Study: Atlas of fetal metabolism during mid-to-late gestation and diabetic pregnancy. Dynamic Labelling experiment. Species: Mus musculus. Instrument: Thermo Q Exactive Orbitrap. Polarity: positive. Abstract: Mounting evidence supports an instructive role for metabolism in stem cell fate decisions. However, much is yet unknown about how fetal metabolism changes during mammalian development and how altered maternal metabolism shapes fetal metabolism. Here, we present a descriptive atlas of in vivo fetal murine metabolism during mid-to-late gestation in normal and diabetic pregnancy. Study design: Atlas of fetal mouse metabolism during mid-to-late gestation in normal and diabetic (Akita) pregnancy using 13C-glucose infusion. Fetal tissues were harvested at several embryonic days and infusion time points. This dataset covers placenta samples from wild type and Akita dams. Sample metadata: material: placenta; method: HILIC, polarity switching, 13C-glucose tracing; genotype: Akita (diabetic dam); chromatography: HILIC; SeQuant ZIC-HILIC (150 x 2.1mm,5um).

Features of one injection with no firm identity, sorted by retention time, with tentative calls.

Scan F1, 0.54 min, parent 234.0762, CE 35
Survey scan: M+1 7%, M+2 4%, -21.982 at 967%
144.9927,100 C3H6NaO3S+ (loss of C4H11NO)
234.0755,29 C7H17NNaO4S+ (precursor)
128.9536,17
112.0738,17 C4H11NNaO+
186.0200,15
Call: Ion formula probably C7H17NNaO4S+.
Ranked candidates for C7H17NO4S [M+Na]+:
C[N+](C)(CCO)CCCS(=O)(=O)[O-]: 30%
none of these: 70%

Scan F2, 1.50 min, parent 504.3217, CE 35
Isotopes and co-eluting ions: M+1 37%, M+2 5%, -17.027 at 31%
375.1710,100 C21H28O4P+
319.1088,53 C17H20O4P+
263.0443,13
416.1957,12
57.0705,10 C4H9+
360.1349,6
431.2339,5 C25H36O4P+ (loss of C4H11N)
375.1217,4
57.0682,4
128.9538,2
421.3526,2
334.1929,2
175.1226,2
146.0257,2
82.9068,2
77.8915,2
51.0523,2
Call: [M+NH4]+ of C29H43O4P; best candidate, uncertain: CC(C)(C)c1cc2c(c(C(C)(C)C)c1)OP(=O)(O)Oc1c(cc(C(C)(C)C)cc1C(C)(C)C)C2.
Ranked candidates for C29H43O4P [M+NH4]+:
CC(C)(C)c1cc2c(c(C(C)(C)C)c1)OP(=O)(O)Oc1c(cc(C(C)(C)C)cc1C(C)(C)C)C2: 59%
none of these: 41%

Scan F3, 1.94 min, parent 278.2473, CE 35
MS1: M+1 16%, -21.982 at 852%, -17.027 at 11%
95.0858,100 C7H11+
81.0704,86 C6H9+
109.1013,71 C8H13+
83.0860,64 C6H11+
69.0704,62 C5H9+
245.2262,43
123.1167,40 C9H15+
67.0548,39 C5H7+
97.1015,39 C7H13+
263.2366,37
121.1012,31 C9H13+
133.1010,28 C10H13+
161.1322,24 C12H17+
100.0760,24 C5H10NO+
93.0701,22 C7H9+
147.1165,21 C11H15+
119.0853,20 C9H11+
107.0856,20 C8H11+
Call: Ion formula probably C18H32NO+.

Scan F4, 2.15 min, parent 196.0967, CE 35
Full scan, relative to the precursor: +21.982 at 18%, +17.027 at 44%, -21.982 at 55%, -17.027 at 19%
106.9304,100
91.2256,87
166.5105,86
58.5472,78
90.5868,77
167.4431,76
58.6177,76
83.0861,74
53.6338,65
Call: Ion formula probably C10H14NO3+. This scan alone may not settle the call. Much of the strong signal is not assigned to this ion.

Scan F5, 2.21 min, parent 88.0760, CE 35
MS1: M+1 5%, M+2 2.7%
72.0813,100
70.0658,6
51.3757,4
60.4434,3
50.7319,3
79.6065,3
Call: Ion formula C4H10NO+; adduct and structure open.

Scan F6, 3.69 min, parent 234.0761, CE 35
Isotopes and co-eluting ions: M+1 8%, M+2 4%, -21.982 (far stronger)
144.9928,100 C3H6NaO3S+ (loss of C4H11NO)
234.0753,32 C7H17NNaO4S+ (precursor)
112.0737,13 C4H11NNaO+
186.0198,11
128.9543,8
173.0808,6
174.2050,6
79.9186,6
94.0294,5 C5H4NO+
Call: [M+Na]+ of C7H17NO4S; best candidate, uncertain: C[N+](C)(CCO)CCCS(=O)(=O)[O-]. Likely class: Organic sulfonic acids and derivatives.
Ranked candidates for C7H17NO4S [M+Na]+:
C[N+](C)(CCO)CCCS(=O)(=O)[O-]: 51%
none of these: 49%

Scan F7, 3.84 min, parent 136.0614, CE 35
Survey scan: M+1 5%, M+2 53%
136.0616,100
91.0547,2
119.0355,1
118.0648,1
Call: Ion formula probably C5H6N5+.

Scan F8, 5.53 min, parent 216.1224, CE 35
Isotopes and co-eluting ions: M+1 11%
216.1227,100 C10H18NO4+ (precursor)
180.1016,14 C10H14NO2+ (loss of 2 H2O)
160.9010,7
138.0913,5 C8H12NO+ (loss of C2H6O3)
198.1126,4 C10H16NO3+ (loss of H2O)
176.8753,4
130.0859,3 C6H12NO2+ (loss of C4H6O2)
156.1017,2 C8H14NO2+ (loss of C2H4O2)
70.0655,2 C4H8N+
95.0495,1 C6H7O+
113.0599,1 C6H9O2+
168.1013,1 C9H14NO2+ (loss of CH4O2)
172.1552,1
78.9534,1
67.0549,1 C5H7+
Call: Ion C10H18NO4+, likely [M+H]+ of C10H17NO4; structure open.

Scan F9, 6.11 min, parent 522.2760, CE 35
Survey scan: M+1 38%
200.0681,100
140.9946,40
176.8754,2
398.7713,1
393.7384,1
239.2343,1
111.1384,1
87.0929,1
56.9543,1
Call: Candidate ion formulas, none certain: C24H41N3NaO8+, score 0.08. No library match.

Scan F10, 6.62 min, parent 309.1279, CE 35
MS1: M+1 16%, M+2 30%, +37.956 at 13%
130.0502,100 C5H8NO3+
147.0764,52 C5H11N2O3+
97.0289,40 C5H5O2+
126.0555,27 C6H8NO2+
208.0605,25 C10H10NO4+
232.2885,24
84.0454,23 C4H6NO+
238.2607,22
Call: Ion C11H21N2O8+, likely [M+H]+ of C11H20N2O8; structure open. This scan alone may not settle the call.
Ranked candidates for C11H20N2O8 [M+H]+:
NC(=O)CCC(NCC1(O)OCC(O)C(O)C1O)C(=O)O: 11%
NC(=O)CCC(NCC(=O)C(O)C(O)C(O)CO)C(=O)O: 9%
NC(=O)CCC(NC(C=O)C(O)C(O)C(O)CO)C(=O)O (in silico): 8%
NC(=O)CCC(NC1OC(CO)C(O)C(O)C1O)C(=O)O: 5%
none of these: 67%

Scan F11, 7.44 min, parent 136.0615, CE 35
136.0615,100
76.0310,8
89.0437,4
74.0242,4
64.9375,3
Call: Ion formula probably C5H6N5+. The spectrum may be mixed.

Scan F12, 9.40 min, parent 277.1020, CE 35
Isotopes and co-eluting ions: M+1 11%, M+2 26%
84.0448,100 C4H6NO+
130.0499,88 C5H8NO3+ (piece *C(=O)CCC(N)C(=O)O)
102.0553,54 C4H8NO2+ (piece *CCC(N)C(=O)O)
148.0595,47 C5H10NO4+ (piece *NC(CCC(=O)O)C(=O)O)
235.1888,31
234.1862,26
168.0652,19 C8H10NO3+
148.0498,11
197.0233,7
109.1001,7
Call: Likely .gamma.-Glutamyl-L-glutamic Acid, NC(CCC(=O)NC(CCC(=O)O)C(=O)O)C(=O)O (C10H16N2O7, [M+H]+). Likely class: Carboxylic acids and derivatives.
Ranked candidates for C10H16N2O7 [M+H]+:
.gamma.-Glutamyl-L-glutamic Acid, NC(CCC(=O)NC(CCC(=O)O)C(=O)O)C(=O)O: 80%
Glu-glu, NC(CCC(=O)O)C(=O)NC(CCC(=O)O)C(=O)O: 5%
none of these: 15%

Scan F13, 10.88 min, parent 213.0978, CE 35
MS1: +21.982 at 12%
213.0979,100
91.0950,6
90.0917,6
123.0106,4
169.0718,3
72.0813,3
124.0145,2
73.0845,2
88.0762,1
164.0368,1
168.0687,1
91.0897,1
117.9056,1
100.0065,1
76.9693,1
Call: Ion formula C7H18NO4S+; adduct and structure open. What was isolated is the M+1 isotope of that ion.

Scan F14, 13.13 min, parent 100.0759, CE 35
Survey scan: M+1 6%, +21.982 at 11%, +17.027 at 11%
100.0760,100 C5H10NO+ (precursor)
83.0860,7
82.0658,4 C5H8N+ (loss of H2O)
56.0501,4 C3H6N+ (loss of C2H4O)
69.0340,3 C4H5O+ (loss of CH5N)
76.0764,2
Call: Ion formula C5H10NO+; adduct and structure open.

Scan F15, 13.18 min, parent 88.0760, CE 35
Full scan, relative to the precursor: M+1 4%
88.0761,100 C4H10NO+ (precursor)
70.0657,27 C4H8N+ (loss of H2O)
70.3594,1
71.3669,1
Call: Ion formula C4H10NO+; adduct and structure open. This scan alone may not settle the call.
Ranked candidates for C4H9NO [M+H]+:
2-(1-Aziridinyl)ethanol, OCCN1CC1: 7%
3-aminobut-3-en-2-ol, C=C(N)C(C)O: 3%
2-(methylamino)prop-2-en-1-ol, C=C(CO)NC: 3%
1-(methylamino)prop-2-en-1-ol, C=CC(O)NC: 3%
none of these: 84%

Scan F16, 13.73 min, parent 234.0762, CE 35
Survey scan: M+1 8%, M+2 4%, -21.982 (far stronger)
144.9928,100 C3H6NaO3S+ (loss of C4H11NO)
234.0757,36 C7H17NNaO4S+ (precursor)
112.0736,18 C4H11NNaO+
128.9536,15
186.0198,14
59.0556,5
189.9742,5
86.0154,4
56.0539,4
Call: [M+Na]+ of C7H17NO4S; best candidate, uncertain: C[N+](C)(CCO)CCCS(=O)(=O)[O-].
Ranked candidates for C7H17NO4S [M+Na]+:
C[N+](C)(CCO)CCCS(=O)(=O)[O-]: 51%
none of these: 49%

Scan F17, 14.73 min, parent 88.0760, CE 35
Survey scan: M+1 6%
88.0760,100 C4H10NO+ (precursor)
70.0657,24 C4H8N+ (loss of H2O)
55.9549,1
Call: Ion formula C4H10NO+; adduct and structure open. This scan alone may not settle the call.
Ranked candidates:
Diethanolamine, OCCNCCO as [M+H-H2O]+: 23%
1,2-dimethylaziridin-2-ol, CN1CC1(C)O as [M+H]+: 4%
2-(1-Aziridinyl)ethanol, OCCN1CC1 as [M+H]+: 3%
none of these: 70%

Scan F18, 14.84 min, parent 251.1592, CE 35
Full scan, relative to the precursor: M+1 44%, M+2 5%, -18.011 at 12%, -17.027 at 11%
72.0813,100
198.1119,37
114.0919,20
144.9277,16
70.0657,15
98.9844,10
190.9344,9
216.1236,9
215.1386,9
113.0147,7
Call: By mass alone: 114.0919 C6H12NO+, 72.0813 C4H10N+, 70.0657 C4H8N+. Formula: undetermined. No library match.

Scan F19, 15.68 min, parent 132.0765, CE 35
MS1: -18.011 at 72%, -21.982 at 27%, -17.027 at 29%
90.0553,100 C3H8NO2+ (loss of CH2N2)
132.0763,74 C4H10N3O2+ (precursor)
101.0949,12
Call: Ion formula C4H10N3O2+; adduct and structure open. This scan alone may not settle the call.
Ranked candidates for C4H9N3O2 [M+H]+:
Creatine, CN(CC(=O)O)C(=N)N: 10%
none of these: 90%

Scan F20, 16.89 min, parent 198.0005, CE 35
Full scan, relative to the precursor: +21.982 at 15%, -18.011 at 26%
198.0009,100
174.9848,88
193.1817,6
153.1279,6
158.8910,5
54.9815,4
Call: Reads as inorganic or metal-containing ion.

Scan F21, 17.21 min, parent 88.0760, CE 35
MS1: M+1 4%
88.0761,100 C4H10NO+ (precursor)
70.0657,27 C4H8N+ (loss of H2O)
86.1205,1
Call: Ion C4H10NO+, likely [M+H]+ of C4H9NO; structure open. This scan alone may not settle the call.
Ranked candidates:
2-(1-Aziridinyl)ethanol, OCCN1CC1 as [M+H]+: 16%
Morpholine, C1COCCN1 as [M+H]+: 6%
Diethanolamine, OCCNCCO as [M+H-H2O]+: 5%
pyrrolidin-3-ol, OC1CCNC1 as [M+H]+: 3%
none of these: 70%

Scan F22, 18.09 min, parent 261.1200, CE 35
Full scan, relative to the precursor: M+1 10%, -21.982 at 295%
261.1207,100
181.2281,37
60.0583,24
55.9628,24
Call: Ion formula C12H18N2NaO3+; adduct and structure open. This ion alone may not settle the call.

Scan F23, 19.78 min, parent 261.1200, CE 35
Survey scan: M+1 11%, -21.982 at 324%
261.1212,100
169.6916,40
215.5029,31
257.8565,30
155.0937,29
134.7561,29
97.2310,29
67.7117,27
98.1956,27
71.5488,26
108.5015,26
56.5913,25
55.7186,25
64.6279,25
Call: Ion formula C12H18N2NaO3+; adduct and structure open. This ion alone may not settle the call. Much of the strong signal is not assigned to this ion.

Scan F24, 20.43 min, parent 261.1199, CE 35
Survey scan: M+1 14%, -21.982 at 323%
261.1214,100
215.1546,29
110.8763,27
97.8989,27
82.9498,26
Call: Ion formula C12H18N2NaO3+; adduct and structure open. This ion alone may not settle the call. Much of the strong signal is not assigned to this ion.

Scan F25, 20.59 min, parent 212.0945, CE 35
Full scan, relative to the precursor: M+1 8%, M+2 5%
212.0947,100 C7H18NO4S+ (precursor)
90.0917,11 C4H12NO+
123.0110,8 C3H7O3S+ (loss of C4H11NO)
168.0685,5 C5H14NO3S+ (loss of C2H4O)
72.0813,4 C4H10N+
58.0659,1 C3H8N+
Call: Ion formula C7H18NO4S+; adduct and structure open.
Ranked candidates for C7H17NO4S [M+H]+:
C[N+](C)(CCO)CCCS(=O)(=O)[O-]: 30%
none of these: 70%
